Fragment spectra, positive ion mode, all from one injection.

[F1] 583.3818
583.3759 (0.25)
470.2993 (0.13) <C22H40N5O6+ loss of C6H11NO>
437.3154 (0.19) <C23H41N4O4+ loss of C5H10N2O3>
409.3222 (0.26)
325.2310 (0.29)
324.2294 (0.36) <C17H30N3O3+>
296.2279 (0.12) <C20H28N2+•>
263.1371 (0.24) <C9H19N4O5+>
260.1621 (0.29) <C11H22N3O4+>
212.1453 (0.36)
211.1448 (1.00) <C11H19N2O2+>
197.1294 (0.18) <C10H17N2O2+>
183.1508 (0.60) <C10H19N2O+>
166.0863 (0.12) <C9H12NO2+>
147.0792 (0.24) <C8H9N3+•>
129.1065 (0.18)
87.1024 (0.13)
86.0979 (0.32) <C5H12N+>
Assignment: [M+H]+ of C28H50N6O7; a weak lead is CC(C)CC(N)C(=O)N1CCCC1C(=O)NC(CC(C)C)C(=O)NC(CC(C)C)C(=O)NC(CCC(N)=O)C(=O)O or something close to it. Class: Polypeptides. Elutes at 163 s.
Ranked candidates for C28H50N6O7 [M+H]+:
  CC(C)CC(N)C(=O)N1CCCC1C(=O)NC(CC(C)C)C(=O)NC(CC(C)C)C(=O)NC(CCC(N)=O)C(=O)O 0.10
  none of these 0.90

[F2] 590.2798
590.2806 (1.00) <C26H41N5NaO9+ (precursor)>
479.2048 (0.06)
478.1974 (0.17)
477.1967 (0.63)
476.2141 (0.04)
459.1895 (0.04)
431.1872 (0.09)
379.1346 (0.04)
378.1325 (0.21) <C17H20N3O7+>
360.1188 (0.06)
351.2078 (0.08)
350.2062 (0.20)
263.0661 (0.10)
237.1223 (0.25) <C10H18N2NaO3+>
235.0704 (0.05) <C9H12N2NaO4+>
213.1246 (0.06)
155.0815 (0.04) <C7H11N2O2+>
117.0763 (0.04)
Assignment: Ion formula probably C26H41N5NaO9+. Another ion of the same compound would help confirm this. Elutes at 165 s.

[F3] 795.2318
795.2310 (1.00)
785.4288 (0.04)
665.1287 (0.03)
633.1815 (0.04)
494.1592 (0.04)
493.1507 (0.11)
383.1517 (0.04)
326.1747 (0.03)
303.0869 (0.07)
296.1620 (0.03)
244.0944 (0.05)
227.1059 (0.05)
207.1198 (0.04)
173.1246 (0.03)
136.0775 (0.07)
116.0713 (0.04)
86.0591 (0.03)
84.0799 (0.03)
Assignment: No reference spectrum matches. Formula: undetermined. Losses from the precursor: C6H10O5 to 633.1815. Small ions: 136.0775 C8H10NO+, 116.0713 C5H10NO2+. Often a marker: 136.0775 (tyrosine immonium); isomers are possible. Elutes at 167 s.

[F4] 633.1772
633.1788 (1.00) <C28H34NaO15+ (precursor)>
631.1658 (0.03)
503.0826 (0.02) <C21H20NaO13+ loss of C7H14O2>
487.1226 (0.01) <C22H24NaO11+ loss of C6H10O4>
483.1081 (0.03)
476.1108 (0.02) <C26H20O9+•>
420.0504 (0.01)
395.0515 (0.02)
377.0586 (0.01) <C10H17O15+>
337.0576 (0.01) <C15H13O9+>
332.1064 (0.03)
331.1006 (0.16) <C12H20NaO9+>
325.0708 (0.04)
309.1608 (0.01)
304.0923 (0.02) <C14H17NaO6+•>
303.0869 (0.03)
201.1259 (0.01) <C12H18NaO+>
86.0962 (0.02)
Assignment: [M+Na]+ of C28H34O15; probably Hesperidin, COc1ccc(C2CC(=O)c3c(O)cc(OC4OC(COC5OC(C)C(O)C(O)C5O)C(O)C(O)C4O)cc3O2)cc1O or a near isomer. Class: Flavonoids. Elutes at 170 s.
Ranked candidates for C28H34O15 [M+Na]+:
  Hesperidin, COc1ccc(C2CC(=O)c3c(O)cc(OC4OC(COC5OC(C)C(O)C(O)C5O)C(O)C(O)C4O)cc3O2)cc1O 0.26
  COc1ccc(C2CC(=O)c3c(ccc(OC4OC(COC5OC(C)C(O)C(O)C5O)C(O)C(O)C4O)c3O)O2)cc1O 0.06
  Neohesperidin, COc1ccc(C2CC(=O)c3c(O)cc(OC4OC(CO)C(O)C(O)C4OC4OC(C)C(O)C(O)C4O)cc3O2)cc1O 0.05
  COc1ccc(C2CC(=O)c3c(O)cc(OC4OCC(O)(COC5OC(C)C(O)C(O)C5O)C(O)C4O)cc3O2)cc1O 0.05
  COc1ccc(C2CC(=O)c3c(O)cc(OC4OC(C(O)C5OC(C)C(O)C(O)C5O)C(O)C(O)C4O)cc3O2)cc1O 0.05
  none of these 0.53

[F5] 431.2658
347.0607 (0.07)
338.0228 (0.08)
318.1748 (0.14) <C21H22N2O+•>
298.1516 (0.07)
255.1339 (0.08) <C12H19N2O4+ loss of C11H16N2>
240.9593 (0.07)
227.1752 (0.08) <C12H23N2O2+>
226.1635 (0.09)
205.0982 (0.24) <C11H13N2O2+>
200.1847 (0.16)
199.1837 (0.54)
189.0757 (0.10)
188.0722 (0.75) <C11H10NO2+>
170.0592 (0.10)
159.0931 (0.21) <C10H11N2+>
146.0590 (0.17)
86.9547 (0.10)
86.0967 (1.00) <C5H12N+>
Assignment: Ion formula probably C23H35N4O4+. Elutes at 174 s.

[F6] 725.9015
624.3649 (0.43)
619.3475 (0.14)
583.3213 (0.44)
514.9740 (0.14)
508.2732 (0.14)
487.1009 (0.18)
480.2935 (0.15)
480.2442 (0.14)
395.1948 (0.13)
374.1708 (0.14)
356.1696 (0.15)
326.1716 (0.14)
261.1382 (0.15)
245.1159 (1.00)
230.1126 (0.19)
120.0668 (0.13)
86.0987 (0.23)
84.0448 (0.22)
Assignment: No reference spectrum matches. Formula: undetermined. Small ions: 120.0668 C4H10NO3+, 84.0448 C4H6NO+. Often a marker: 84.0448 (glutamate or glutamine fragment); isomers are possible. Elutes at 191 s.

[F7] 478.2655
413.0195 (0.10)
390.0876 (0.11)
385.1988 (0.13)
376.0517 (0.11)
375.0656 (0.11)
374.4173 (0.12)
363.2038 (0.15)
335.2084 (0.36)
323.2293 (0.12) <C13H31N4O5+ loss of C8H6NNaO>
300.1031 (0.23)
297.0188 (0.12)
275.9753 (0.10)
265.1191 (0.13) <C13H17N2O4+>
250.1198 (0.89)
233.1743 (0.15)
223.1208 (0.19)
222.1238 (1.00)
110.0710 (0.45) <C5H8N3+>
Assignment: Ion formula probably C21H37N5NaO6+. Elutes at 194 s.

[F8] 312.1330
295.1161 (0.18)
269.1504 (0.08)
268.0944 (0.08)
241.0972 (0.08) <C14H13N2O2+ loss of C3H5NO>
240.0472 (0.10)
236.9781 (0.09)
218.0190 (0.16)
208.1103 (0.13)
181.0825 (0.09)
157.0152 (0.20)
156.0783 (1.00) <C6H10N3O2+ loss of C11H8O>
156.0131 (0.44)
155.0780 (0.10)
146.0611 (0.09) <C9H8NO+ loss of C8H10N2O2>
124.0408 (0.08) <C6H6NO2+ loss of C11H12N2O>
108.0449 (0.21) <C6H6NO+>
95.0864 (0.08) <C7H11+>
92.0507 (0.19) <C6H6N+>
Assignment: Likely formula C17H17N3O3 ([M+H]+, ion C17H18N3O3+). This scan alone may not settle the call. Elutes at 202 s.

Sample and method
Organism: Bacteroides eggerthii
MS platform: maXis
Extract: methanol
Method: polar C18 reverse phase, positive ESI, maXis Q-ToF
Medium: fecal culture medium with bile salts
Material: bacterial culture
Strain: Bacteroides eggerthii 1_2_48FAA
Time: 72 h anaerobic incubation
Title: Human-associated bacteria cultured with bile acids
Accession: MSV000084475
